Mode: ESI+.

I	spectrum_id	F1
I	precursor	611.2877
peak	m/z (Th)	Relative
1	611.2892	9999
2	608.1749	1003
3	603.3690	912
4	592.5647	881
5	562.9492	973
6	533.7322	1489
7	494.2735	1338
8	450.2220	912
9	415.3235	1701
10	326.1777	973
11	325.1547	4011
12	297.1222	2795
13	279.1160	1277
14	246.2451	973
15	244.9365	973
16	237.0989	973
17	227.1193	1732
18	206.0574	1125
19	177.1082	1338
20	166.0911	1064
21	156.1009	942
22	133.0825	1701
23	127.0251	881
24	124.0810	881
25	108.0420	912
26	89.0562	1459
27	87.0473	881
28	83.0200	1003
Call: Tentative composition C35H39N4O6+. A better scan would help confirm this. It comes off at 319 s.

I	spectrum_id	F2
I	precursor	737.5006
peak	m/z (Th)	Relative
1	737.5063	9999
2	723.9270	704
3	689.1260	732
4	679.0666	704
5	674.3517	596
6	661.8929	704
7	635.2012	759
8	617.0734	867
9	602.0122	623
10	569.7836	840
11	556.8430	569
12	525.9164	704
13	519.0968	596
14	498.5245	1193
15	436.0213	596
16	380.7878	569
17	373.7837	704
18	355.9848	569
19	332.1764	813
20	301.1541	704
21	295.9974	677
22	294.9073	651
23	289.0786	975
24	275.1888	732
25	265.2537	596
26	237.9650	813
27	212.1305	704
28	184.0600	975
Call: Composition C36H74NaO13+; not identified further. This ion alone may not settle the call. It comes off at 322 s.

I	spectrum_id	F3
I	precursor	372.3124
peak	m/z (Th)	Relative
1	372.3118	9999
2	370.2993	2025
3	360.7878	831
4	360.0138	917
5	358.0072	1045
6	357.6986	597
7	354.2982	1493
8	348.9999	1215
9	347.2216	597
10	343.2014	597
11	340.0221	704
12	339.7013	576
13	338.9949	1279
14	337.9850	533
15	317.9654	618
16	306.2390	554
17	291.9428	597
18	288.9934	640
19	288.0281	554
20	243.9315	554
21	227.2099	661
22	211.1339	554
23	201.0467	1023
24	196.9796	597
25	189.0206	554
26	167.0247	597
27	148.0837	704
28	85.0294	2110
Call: Tentative composition C21H42NO4+. It comes off at 334 s.

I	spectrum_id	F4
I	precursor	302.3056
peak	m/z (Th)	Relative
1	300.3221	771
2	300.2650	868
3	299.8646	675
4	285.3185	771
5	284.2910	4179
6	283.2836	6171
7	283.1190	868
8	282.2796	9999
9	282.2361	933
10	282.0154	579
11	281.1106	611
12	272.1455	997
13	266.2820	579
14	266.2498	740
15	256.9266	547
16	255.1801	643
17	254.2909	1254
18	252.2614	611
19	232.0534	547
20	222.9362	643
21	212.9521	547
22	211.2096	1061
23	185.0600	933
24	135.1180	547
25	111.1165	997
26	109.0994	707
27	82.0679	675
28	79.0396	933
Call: Low-mass fragments fit 79.0396 C2H7O3+. No confident formula. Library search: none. It comes off at 334 s.

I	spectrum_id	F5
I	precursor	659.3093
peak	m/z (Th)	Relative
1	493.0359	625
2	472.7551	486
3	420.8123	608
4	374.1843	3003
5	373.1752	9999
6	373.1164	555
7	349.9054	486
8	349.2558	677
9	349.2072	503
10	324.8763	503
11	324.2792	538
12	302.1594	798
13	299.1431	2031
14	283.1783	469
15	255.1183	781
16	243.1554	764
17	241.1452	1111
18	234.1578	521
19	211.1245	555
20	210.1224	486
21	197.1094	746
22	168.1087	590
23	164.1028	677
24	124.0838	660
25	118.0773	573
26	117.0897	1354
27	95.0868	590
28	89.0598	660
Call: Low-mass fragments fit 95.0868 C7H11+, 89.0598 C4H9O2+. No confident formula. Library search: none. It comes off at 313 s.

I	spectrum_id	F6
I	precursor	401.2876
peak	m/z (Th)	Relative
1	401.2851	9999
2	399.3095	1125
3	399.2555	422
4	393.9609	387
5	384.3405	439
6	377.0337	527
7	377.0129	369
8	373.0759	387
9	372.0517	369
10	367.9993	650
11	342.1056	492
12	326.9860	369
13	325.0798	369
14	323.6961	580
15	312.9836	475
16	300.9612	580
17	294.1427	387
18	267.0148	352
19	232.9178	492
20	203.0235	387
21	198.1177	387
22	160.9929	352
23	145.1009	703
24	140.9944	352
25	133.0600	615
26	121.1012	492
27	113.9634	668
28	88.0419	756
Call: Low-mass fragments fit 145.1009 C11H13+, 121.1012 C9H13+. No confident formula. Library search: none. It comes off at 332 s.

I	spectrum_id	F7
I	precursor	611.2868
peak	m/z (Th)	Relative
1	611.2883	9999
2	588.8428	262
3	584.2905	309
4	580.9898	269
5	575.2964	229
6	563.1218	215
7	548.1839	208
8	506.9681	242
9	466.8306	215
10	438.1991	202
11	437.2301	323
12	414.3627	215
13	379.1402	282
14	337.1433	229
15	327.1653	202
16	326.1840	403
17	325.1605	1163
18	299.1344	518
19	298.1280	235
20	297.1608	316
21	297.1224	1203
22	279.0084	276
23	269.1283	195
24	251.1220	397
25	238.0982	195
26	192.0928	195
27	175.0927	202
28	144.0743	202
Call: Tentative composition C35H39N4O6+. It comes off at 322 s.
Peak formulas, by exact mass: m/z 238.0982 C14H12N3O+; m/z 251.1220 C9H19N2O6+; m/z 269.1283 C16H17N2O2+; m/z 297.1224 C17H17N2O3+; m/z 297.1608 C18H21N2O2+; m/z 299.1344 C12H19N4O5+; m/z 325.1605 C24H21O+; m/z 379.1402 C20H19N4O4+; m/z 611.2883 C35H39N4O6+ precursor

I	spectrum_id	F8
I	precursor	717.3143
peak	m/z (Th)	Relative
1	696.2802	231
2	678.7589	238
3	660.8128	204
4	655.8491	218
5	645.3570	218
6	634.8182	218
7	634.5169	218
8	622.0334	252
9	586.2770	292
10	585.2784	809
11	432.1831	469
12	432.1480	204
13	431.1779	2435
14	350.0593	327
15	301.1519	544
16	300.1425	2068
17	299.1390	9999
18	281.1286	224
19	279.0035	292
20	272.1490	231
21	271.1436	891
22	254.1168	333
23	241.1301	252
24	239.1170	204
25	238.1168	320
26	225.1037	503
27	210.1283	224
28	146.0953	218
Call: Tentative composition C38H45N4O10+. A better scan would help confirm this. It comes off at 298 s.
Chance of each structure for C38H44N4O10 [M+H]+: 0.25 C=CC1=C(C)C(=Cc2[nH]c(Cc3[nH]c(C=C4NC(=O)C(C)=C4C=C)c(C)c3CCC(=O)O)c(CCC(=O)OC3OCC(O)C(O)C3O)c2C)NC1=O; 0.75 not listed
Peak formulas, by exact mass: m/z 225.1037 C14H13N2O+; m/z 271.1436 C16H19N2O2+; m/z 299.1390 C17H19N2O3+; m/z 585.2784 C31H41N2O9+

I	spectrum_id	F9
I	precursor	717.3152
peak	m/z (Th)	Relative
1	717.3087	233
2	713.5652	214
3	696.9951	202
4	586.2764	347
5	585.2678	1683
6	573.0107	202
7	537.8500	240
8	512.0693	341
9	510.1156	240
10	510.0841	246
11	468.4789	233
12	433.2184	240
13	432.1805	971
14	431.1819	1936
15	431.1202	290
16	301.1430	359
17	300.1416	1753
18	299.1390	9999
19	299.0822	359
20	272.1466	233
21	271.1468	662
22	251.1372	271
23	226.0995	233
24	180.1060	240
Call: Likely formula C38H44N4O10 ([M+H]+, ion C38H45N4O10+). A better scan would help confirm this. It comes off at 300 s.
Chance of each structure for C38H44N4O10 [M+H]+: 0.25 C=CC1=C(C)C(=Cc2[nH]c(Cc3[nH]c(C=C4NC(=O)C(C)=C4C=C)c(C)c3CCC(=O)O)c(CCC(=O)OC3OCC(O)C(O)C3O)c2C)NC1=O; 0.03 C=CC1=C(C)C(=Cc2c(C)c(CCC(=O)O)c(CC3=C(CCC(=O)O)C4(C)CC=C5C(=CC4=N3)NC(=O)C5C)n2C2OC(CO)C(O)C2O)NC1=O (in silico); 0.72 not listed
Peak formulas, by exact mass: m/z 271.1468 C21H19+; m/z 299.1390 C17H19N2O3+; m/z 431.1819 C22H27N2O7+; m/z 432.1805 C26H26NO5+; m/z 717.3087 C38H45N4O10+ precursor

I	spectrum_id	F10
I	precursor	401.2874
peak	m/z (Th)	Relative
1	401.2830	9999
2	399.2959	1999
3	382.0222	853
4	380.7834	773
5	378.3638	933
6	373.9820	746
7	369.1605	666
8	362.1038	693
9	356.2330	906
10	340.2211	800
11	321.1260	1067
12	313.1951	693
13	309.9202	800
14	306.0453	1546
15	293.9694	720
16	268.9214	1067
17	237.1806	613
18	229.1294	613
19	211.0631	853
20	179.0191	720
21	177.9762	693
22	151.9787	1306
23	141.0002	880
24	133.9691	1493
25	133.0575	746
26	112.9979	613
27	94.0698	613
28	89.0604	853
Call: Low-mass fragments fit 89.0604 C4H9O2+. Often a marker: 89.0604 (polyethylene glycol unit); isomers are possible. No confident formula. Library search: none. It comes off at 332 s.

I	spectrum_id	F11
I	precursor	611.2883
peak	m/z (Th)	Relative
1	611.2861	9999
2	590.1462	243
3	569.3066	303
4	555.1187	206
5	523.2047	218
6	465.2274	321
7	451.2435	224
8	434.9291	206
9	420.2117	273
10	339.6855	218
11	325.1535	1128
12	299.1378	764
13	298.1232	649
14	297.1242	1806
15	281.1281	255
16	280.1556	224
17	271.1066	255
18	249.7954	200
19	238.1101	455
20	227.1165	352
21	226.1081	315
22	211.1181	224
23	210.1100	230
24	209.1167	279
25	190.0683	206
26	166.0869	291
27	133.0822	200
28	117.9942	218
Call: Tentative composition C35H39N4O6+. A better scan would help confirm this. It comes off at 321 s.
Peak formulas, by exact mass: m/z 166.0869 C9H12NO2+; m/z 209.1167 C12H17O3+; m/z 226.1081 C11H16NO4+; m/z 227.1165 C14H15N2O+; m/z 271.1066 C15H15N2O3+; m/z 280.1556 C15H22NO4+; m/z 281.1281 C17H17N2O2+; m/z 297.1242 C17H17N2O3+; m/z 298.1232 C21H16NO+; m/z 299.1378 C17H19N2O3+; m/z 325.1535 C19H21N2O3+; m/z 420.2117 C21H30N3O6+; m/z 611.2861 C35H39N4O6+ precursor

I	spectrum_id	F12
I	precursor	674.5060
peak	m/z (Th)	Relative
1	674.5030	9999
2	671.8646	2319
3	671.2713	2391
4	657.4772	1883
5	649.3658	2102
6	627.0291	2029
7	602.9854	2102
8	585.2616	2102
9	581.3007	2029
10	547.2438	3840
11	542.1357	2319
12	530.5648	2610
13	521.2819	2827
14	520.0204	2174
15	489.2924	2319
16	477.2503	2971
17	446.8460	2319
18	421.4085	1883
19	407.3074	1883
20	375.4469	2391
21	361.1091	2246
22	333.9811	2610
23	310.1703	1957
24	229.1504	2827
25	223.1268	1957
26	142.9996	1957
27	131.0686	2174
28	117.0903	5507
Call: Tentative composition C33H72NO12+. A better scan would help confirm this. Much of the strong signal is not assigned to this ion. It comes off at 308 s.

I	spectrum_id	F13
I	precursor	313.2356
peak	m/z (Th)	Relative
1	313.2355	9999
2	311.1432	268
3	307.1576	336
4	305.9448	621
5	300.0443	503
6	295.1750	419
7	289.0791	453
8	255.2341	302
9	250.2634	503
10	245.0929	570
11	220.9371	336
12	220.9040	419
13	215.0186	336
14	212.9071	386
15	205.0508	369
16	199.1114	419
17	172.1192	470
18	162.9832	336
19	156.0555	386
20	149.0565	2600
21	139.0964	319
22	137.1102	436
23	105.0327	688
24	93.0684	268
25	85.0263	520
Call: Tentative composition C18H33O4+. A better scan would help confirm this. It comes off at 331 s.

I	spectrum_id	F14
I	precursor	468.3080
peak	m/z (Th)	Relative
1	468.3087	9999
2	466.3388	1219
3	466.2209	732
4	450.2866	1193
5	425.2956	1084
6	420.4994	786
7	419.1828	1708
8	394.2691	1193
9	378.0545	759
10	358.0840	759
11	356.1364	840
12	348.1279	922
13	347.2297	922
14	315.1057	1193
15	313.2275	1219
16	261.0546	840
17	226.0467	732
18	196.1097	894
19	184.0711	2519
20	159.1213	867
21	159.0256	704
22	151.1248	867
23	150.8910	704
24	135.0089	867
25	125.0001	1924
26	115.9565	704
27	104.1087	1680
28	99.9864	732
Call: Tentative composition C22H47NO7P+. It comes off at 326 s.

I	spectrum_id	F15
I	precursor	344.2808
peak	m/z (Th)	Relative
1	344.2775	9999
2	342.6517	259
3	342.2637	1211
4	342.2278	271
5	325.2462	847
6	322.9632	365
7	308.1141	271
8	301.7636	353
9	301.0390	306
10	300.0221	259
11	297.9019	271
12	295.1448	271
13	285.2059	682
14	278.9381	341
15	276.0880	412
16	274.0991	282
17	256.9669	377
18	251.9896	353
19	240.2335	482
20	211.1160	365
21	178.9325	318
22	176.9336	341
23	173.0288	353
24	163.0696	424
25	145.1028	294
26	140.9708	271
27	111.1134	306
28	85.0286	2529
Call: Tentative composition C19H38NO4+. It comes off at 298 s.

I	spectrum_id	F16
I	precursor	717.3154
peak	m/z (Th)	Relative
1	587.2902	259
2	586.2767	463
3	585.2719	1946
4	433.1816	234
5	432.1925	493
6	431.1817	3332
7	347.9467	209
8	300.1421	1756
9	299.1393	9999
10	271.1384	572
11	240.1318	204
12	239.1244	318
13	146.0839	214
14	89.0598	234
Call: Tentative composition C38H45N4O10+. A better scan would help confirm this. It comes off at 299 s.
Chance of each structure for C38H44N4O10 [M+H]+: 0.25 C=CC1=C(C)C(=Cc2[nH]c(Cc3[nH]c(C=C4NC(=O)C(C)=C4C=C)c(C)c3CCC(=O)O)c(CCC(=O)OC3OCC(O)C(O)C3O)c2C)NC1=O; 0.75 not listed
Peak formulas, by exact mass: m/z 299.1393 C17H19N2O3+; m/z 431.1817 C22H27N2O7+; m/z 585.2719 C33H37N4O6+

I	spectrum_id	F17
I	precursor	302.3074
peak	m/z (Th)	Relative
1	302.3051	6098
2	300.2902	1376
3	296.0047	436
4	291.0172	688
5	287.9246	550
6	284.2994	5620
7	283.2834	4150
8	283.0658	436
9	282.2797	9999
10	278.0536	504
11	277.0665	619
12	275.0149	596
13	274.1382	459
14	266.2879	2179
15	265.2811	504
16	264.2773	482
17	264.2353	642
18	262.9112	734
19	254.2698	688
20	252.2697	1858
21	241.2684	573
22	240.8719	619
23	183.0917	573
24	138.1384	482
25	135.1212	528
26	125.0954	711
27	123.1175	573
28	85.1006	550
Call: Tentative composition C18H40NO2+. It comes off at 335 s.

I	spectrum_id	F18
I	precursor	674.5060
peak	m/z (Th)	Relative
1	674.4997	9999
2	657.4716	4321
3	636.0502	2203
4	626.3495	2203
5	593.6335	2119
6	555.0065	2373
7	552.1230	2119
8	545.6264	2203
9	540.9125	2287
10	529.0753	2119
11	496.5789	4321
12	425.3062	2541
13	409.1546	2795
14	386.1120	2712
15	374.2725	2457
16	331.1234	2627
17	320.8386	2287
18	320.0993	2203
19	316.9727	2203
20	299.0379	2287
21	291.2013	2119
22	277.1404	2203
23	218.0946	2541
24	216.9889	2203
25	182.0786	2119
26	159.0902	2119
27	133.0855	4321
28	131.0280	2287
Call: Tentative composition C33H72NO12+. A better scan would help confirm this. Much of the strong signal is not assigned to this ion. It comes off at 310 s.

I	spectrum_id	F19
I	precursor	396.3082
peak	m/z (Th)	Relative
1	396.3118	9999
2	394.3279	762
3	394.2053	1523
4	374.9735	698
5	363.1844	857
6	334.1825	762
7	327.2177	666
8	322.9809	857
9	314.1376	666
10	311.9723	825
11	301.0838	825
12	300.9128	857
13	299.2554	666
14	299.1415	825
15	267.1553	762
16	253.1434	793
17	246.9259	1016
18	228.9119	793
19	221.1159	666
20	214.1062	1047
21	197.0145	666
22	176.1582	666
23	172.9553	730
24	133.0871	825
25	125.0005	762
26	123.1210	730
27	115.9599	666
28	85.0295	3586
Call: Tentative composition C23H42NO4+. A better scan would help confirm this. It comes off at 335 s.

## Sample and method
Organism: Homo sapiens
Instrument: impact
Method: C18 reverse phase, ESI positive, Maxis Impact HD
Material: feces
Clinical group: healthy
Time: day 2
Extract: ethanol-water (9:1)
Study: Malawi Legume Study
Tags: Stool, metabolomics
Accession: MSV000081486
